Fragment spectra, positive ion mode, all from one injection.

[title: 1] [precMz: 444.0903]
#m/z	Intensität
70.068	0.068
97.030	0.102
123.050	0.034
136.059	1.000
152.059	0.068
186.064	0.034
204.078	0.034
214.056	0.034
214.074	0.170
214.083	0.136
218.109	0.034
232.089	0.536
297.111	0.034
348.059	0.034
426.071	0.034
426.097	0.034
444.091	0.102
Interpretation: Low-mass fragments fit 97.030 C5H5O2+. Retention time: 7.3 min.

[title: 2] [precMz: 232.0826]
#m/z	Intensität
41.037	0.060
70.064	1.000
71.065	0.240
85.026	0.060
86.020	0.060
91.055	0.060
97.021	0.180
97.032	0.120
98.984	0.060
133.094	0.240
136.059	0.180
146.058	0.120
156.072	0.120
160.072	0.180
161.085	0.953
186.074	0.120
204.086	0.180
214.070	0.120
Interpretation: Tentative composition C10H10N5O2+. This ion alone may not settle the call. Retention time: 7.3 min.

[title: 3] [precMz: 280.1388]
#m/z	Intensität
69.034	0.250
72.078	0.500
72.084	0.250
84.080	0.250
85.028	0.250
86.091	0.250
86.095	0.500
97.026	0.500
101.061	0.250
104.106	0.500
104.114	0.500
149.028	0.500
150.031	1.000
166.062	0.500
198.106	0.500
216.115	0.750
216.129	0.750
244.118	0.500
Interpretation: Mass differences fit 2 H2O to 244.118, C6H8O6 to 104.106. Low-mass fragments fit 104.106 C5H14NO+, 84.080 C5H10N+, 69.034 C4H5O+. Often a marker: 104.106 (choline), 84.080 (lysine or pipecolate immonium); isomers are possible. The spectrum may be mixed. Retention time: 7.3 min.

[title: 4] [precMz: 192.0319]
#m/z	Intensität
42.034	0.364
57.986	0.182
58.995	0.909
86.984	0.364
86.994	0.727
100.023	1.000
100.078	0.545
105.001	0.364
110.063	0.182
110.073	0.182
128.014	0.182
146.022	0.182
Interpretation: Tentative composition C6H10NO4S+. Retention time: 7.3 min.

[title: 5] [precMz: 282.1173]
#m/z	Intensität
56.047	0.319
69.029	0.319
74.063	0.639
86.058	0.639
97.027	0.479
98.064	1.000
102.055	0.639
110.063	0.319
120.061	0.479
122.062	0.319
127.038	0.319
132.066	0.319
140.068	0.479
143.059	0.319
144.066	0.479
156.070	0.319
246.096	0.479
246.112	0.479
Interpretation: Mass differences fit 2 H2O to 246.096, C6H12O6 to 102.055. Low-mass fragments fit 102.055 C4H8NO2+. Retention time: 7.3 min.

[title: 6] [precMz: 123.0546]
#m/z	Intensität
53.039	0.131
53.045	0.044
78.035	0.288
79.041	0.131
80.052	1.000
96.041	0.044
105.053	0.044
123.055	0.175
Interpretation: Ion formula C6H7N2O+; adduct and structure open. A better scan would help confirm this. Some main peaks are unassigned, so the spectrum may be mixed. Retention time: 7.3 min.

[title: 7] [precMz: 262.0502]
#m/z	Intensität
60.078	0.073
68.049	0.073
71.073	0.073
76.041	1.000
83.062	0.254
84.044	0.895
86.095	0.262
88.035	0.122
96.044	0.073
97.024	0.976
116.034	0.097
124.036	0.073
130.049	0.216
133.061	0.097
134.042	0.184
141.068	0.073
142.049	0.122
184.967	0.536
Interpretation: Low-mass fragments fit 116.034 C4H6NO3+, 84.044 C4H6NO+, 83.062 C4H7N2+. Often a marker: 84.044 (glutamate or glutamine fragment); isomers are possible. The spectrum may be mixed. Retention time: 7.3 min.

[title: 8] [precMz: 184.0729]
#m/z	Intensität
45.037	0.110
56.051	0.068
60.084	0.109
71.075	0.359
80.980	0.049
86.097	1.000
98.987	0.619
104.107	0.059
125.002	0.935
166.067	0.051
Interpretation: Ion formula C5H15NO4P+; adduct and structure open. A better scan would help confirm this. Retention time: 7.3 min.

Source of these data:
Species: Homo sapiens
Mass spectrometer: ABI Sciex 6600 TripleTOF
Genotype: circLARP2 knockout
Strain: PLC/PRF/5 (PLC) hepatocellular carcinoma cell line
Material: Cultured cells
Run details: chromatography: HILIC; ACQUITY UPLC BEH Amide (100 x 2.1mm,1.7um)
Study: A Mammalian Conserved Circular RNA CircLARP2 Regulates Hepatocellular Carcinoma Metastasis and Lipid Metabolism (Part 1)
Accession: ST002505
